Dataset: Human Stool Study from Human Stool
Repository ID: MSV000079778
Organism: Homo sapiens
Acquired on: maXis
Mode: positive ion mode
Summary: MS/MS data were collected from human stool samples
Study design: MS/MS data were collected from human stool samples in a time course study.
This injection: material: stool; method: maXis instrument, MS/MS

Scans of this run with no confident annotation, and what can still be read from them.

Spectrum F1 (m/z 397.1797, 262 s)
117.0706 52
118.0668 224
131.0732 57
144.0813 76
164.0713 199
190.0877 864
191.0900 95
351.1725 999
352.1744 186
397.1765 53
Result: Fragments with one fitting formula: 144.0813 C10H10N+, 117.0706 C9H9+.

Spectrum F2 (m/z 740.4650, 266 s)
131.0685 120
133.0865 999 C6H13O3+
175.0954 131 C8H15O4+
177.1118 758 C8H17O4+
178.1149 100
221.1383 226 C10H21O5+
309.1906 105 C14H29O7+
723.4377 137 C32H67O17+ (loss of NH3)
724.4427 106
740.4548 234
Result: Likely HO-PEG16-OH, OCCOCCOCCOCCOCCOCCOCCOCCOCCOCCOCCOCCOCCOCCOCCOCCO or a close isomer (C32H66O17, [M+NH4]+).
Chance of each structure for C32H66O17 [M+NH4]+: HO-PEG16-OH, OCCOCCOCCOCCOCCOCCOCCOCCOCCOCCOCCOCCOCCOCCOCCOCCO, p=0.46; CCOC(O)COCCOCCOCCOCCOCCOCCOCCOCCOCCOCCOCCOCCOCCOCCO, p=0.05; not listed, p=0.49

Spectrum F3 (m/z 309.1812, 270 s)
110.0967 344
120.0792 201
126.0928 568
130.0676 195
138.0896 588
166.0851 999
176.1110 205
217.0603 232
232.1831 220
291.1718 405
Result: Best ion formula, uncertain: C16H25N2O4+. Much of the strong signal is not assigned to this ion.

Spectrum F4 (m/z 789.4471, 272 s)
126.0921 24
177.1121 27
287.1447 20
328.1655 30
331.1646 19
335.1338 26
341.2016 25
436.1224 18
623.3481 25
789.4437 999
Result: Best ion formula, uncertain: C34H70NaO18+. This ion alone may not settle the call.

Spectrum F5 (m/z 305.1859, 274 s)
121.0890 198 C8H11N+•
122.0959 116 C8H12N+
124.0760 177 C7H10NO+
138.0918 275 C8H12NO+
162.0901 145
166.0857 201 C9H12NO2+
167.0909 127
180.1027 999 C10H14NO2+
203.1208 127
245.1657 346 C15H21N2O+ (loss of C2H4O2)
Result: Best ion formula, uncertain: C17H25N2O3+.

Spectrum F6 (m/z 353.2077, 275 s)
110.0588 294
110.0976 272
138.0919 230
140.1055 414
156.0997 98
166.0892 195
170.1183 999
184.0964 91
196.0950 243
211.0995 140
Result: Best ion formula, uncertain: C18H29N2O5+. This scan alone may not settle the call.

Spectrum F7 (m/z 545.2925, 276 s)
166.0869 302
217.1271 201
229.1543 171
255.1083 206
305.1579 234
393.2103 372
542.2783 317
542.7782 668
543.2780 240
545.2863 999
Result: Not annotated.

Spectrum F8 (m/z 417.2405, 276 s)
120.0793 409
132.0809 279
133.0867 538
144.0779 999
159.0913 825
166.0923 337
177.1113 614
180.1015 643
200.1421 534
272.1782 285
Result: Fragments with one fitting formula: 159.0913 C10H11N2+, 133.0867 C6H13O3+, 132.0809 C9H10N+. Possible markers: 159.0913 (tryptophan immonium), 133.0867 (polyethylene glycol unit).

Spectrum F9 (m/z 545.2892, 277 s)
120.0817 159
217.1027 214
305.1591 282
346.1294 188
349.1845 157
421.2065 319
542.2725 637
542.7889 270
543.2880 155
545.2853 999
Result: Fragments with one fitting formula: 120.0817 C8H10N+. Possible markers: 120.0817 (phenylalanine immonium).

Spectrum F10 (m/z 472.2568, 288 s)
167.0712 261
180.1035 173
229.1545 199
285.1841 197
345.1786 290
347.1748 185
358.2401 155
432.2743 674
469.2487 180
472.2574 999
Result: Fragments with one fitting formula: 167.0712 C9H11O3+.

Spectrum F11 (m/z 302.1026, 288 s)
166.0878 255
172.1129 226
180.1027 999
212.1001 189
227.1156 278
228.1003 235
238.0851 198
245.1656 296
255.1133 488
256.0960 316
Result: Best ion formula, uncertain: C16H16NO5+. This scan alone may not settle the call.

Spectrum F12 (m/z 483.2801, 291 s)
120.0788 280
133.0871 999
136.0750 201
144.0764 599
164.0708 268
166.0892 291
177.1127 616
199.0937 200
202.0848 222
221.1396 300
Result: Fragments with one fitting formula: 144.0764 C5H10N3O2+.

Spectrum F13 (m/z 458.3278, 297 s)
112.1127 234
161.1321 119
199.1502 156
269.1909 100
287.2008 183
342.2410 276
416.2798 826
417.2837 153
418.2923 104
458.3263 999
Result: Losses from the precursor: C3H6 to 416.2798. Fragments with one fitting formula: 161.1321 C12H17+, 112.1127 C7H14N+. Formula candidates: C28H44NO4+, score 0.22.

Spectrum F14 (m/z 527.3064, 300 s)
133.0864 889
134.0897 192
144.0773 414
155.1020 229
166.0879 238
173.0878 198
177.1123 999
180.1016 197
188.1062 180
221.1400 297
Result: Fragments with one fitting formula: 133.0864 C6H13O3+. Possible markers: 133.0864 (polyethylene glycol unit).

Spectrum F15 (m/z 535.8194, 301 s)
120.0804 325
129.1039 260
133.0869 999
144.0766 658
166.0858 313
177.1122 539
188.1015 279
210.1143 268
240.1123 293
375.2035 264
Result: Fragments with one fitting formula: 133.0869 C6H13O3+, 120.0804 C8H10N+. Possible markers: 133.0869 (polyethylene glycol unit), 120.0804 (phenylalanine immonium).

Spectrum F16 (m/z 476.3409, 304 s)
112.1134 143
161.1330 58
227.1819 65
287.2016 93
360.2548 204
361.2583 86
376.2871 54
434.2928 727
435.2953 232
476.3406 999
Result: Losses from the precursor: C3H6 to 434.2928. Fragments with one fitting formula: 161.1330 C12H17+.

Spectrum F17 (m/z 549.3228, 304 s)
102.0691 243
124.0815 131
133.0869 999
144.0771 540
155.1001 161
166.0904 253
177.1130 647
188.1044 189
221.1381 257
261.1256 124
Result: Fragments with one fitting formula: 133.0869 C6H13O3+. Possible markers: 133.0869 (polyethylene glycol unit).

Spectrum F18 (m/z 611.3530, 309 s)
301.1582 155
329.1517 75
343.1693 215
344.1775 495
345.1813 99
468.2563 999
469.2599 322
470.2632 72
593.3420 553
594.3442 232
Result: Losses from the precursor: H2O to 593.3420. Formula candidates: C31H51N2O10+, score 0.65. Under C31H51N2O10+: main product ions: 593.3420 C31H49N2O9+, 468.2563 C24H38NO8+, 343.1693 C12H27N2O9+, 301.1582 C22H21O+.

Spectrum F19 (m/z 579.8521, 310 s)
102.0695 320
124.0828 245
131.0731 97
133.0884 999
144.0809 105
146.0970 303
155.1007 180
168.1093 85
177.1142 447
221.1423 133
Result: Fragments with one fitting formula: 146.0970 C10H12N+, 144.0809 C10H10N+.

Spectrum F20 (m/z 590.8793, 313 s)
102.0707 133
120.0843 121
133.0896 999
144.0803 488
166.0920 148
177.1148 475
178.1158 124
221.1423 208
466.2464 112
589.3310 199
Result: Fragments with one fitting formula: 144.0803 C10H10N+.

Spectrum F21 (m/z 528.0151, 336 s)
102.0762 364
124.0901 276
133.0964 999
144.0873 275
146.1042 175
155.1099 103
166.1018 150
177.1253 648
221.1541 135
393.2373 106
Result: Fragments with one fitting formula: 133.0964 C5H13N2O2+.

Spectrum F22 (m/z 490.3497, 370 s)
161.1313 166
255.2089 196
273.2194 661
383.2930 266 C26H39O2+
384.2951 114
412.3201 362 C27H42NO2+ (loss of C2H6O3)
430.3295 999 C27H44NO3+ (loss of C2H4O2)
431.3315 308
472.3383 140
490.3508 499 C29H48NO5+ (precursor)
Result: Best ion formula, uncertain: C29H48NO5+. This scan alone may not settle the call.

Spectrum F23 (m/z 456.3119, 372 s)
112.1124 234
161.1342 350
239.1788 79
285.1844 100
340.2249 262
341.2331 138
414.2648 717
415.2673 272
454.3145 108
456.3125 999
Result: Losses from the precursor: C3H6 to 414.2648. Fragments with one fitting formula: 112.1124 C7H14N+.

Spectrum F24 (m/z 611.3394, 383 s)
163.0777 84
166.0833 178
168.1040 108
180.0998 999
287.1375 127 C16H19N2O3+
293.1817 123 C11H25N4O5+
303.1708 104 C17H23N2O3+
319.1692 92 C22H23O2+
468.2419 122 C30H32N2O3+•
486.2552 135
Result: C33H47N4O7+; most likely C33H46N4O7 as [M+H]+. No structure assigned. This scan alone may not settle the call.

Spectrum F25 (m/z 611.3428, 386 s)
108.0821 148
126.0904 150
150.0906 556 C9H12NO+
166.0860 170 C9H12NO2+
168.1019 999 C9H14NO2+
169.1043 143
180.1019 189 C10H14NO2+
275.1751 393 C16H23N2O2+
293.1859 609 C16H25N2O3+
295.1952 130
Result: C33H47N4O7+; most likely C33H46N4O7 as [M+H]+. No structure assigned. Likely class: Tetrapyrroles and derivatives.

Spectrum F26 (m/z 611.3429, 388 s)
108.0803 146 C7H10N+
150.0906 374 C9H12NO+
166.0854 156 C9H12NO2+
168.1022 999 C9H14NO2+
169.1034 100
180.1011 150 C10H14NO2+
275.1756 387 C16H23N2O2+
276.1779 90
293.1857 846 C16H25N2O3+
294.1875 170
Result: C33H47N4O7+; most likely C33H46N4O7 as [M+H]+. No structure assigned. Likely class: Tetrapyrroles and derivatives.

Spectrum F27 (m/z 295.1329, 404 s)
91.0535 150 C7H7+
107.0508 999
108.0508 140
121.0658 963 C8H9O+
122.0701 138
147.0806 283 C10H11O+
149.0587 252 C9H9O2+
157.0618 145
173.0602 164 C11H9O2+
187.0781 205
Result: Best ion formula, uncertain: C19H19O3+. This scan alone may not settle the call.

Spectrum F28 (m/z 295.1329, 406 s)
93.0696 108 C7H9+
103.0551 108 C8H7+
107.0496 999 C7H7O+
121.0657 957 C8H9O+
145.0636 95
147.0804 311 C10H11O+
149.0604 180 C9H9O2+
171.0801 118 C12H11O+
173.0611 181
187.0764 97 C12H11O2+
Result: C19H19O3+; most likely C19H18O3 as [M+H]+. No structure assigned.

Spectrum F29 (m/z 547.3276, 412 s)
173.1245 67
180.1055 74
255.1484 274 C16H19N2O+
256.1488 62
271.1450 73 C16H19N2O2+
362.2204 129
422.2425 999 C25H32N3O3+
423.2450 295
545.3434 62
547.3283 328 C32H43N4O4+ (precursor)
Result: C32H43N4O4+; most likely C32H42N4O4 as [M+H]+. No structure assigned. Likely class: Tetrapyrroles and derivatives. This scan alone may not settle the call.

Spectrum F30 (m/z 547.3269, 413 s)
243.1472 36
255.1478 573 C16H19N2O+
256.1513 172
313.1556 32
362.2226 45 C23H28N3O+
363.2287 33
422.2427 999 C25H32N3O3+
423.2448 384
424.2469 94
547.3279 184 C32H43N4O4+ (precursor)
Result: C32H43N4O4+; most likely C32H42N4O4 as [M+H]+. No structure assigned. Likely class: Tetrapyrroles and derivatives.

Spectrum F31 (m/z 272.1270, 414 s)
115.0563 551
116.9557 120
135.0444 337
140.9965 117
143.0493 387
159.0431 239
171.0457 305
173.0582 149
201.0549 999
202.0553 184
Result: Composition C16H18NO3+; not identified further.

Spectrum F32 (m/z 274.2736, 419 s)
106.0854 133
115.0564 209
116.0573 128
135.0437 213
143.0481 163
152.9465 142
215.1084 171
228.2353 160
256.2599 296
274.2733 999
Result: Best ion formula, uncertain: C16H36NO2+.

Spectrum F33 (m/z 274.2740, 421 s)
102.0924 57 C5H12NO+
106.0868 83 C4H12NO2+
115.0318 17
115.0548 26
135.0466 22
212.2358 26
230.2480 44 C14H32NO+ (loss of C2H4O)
256.2631 245 C16H34NO+ (loss of H2O)
257.2663 43
274.2732 999 C16H36NO2+ (precursor)
Result: C16H36NO2+; most likely C16H35NO2 as [M+H]+. No structure assigned.
Chance of each structure: Lauryldiethanolamine, CCCCCCCCCCCCN(CCO)CCO as [M+H]+, p=0.19; Palmitic acid, CCCCCCCCCCCCCCCC(=O)O as [M+NH4]+, p=0.12; not listed, p=0.69

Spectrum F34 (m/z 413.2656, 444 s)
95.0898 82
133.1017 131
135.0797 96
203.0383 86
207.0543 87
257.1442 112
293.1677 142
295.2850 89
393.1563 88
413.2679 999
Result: Best ion formula, uncertain: C24H38NaO4+. This scan alone may not settle the call.
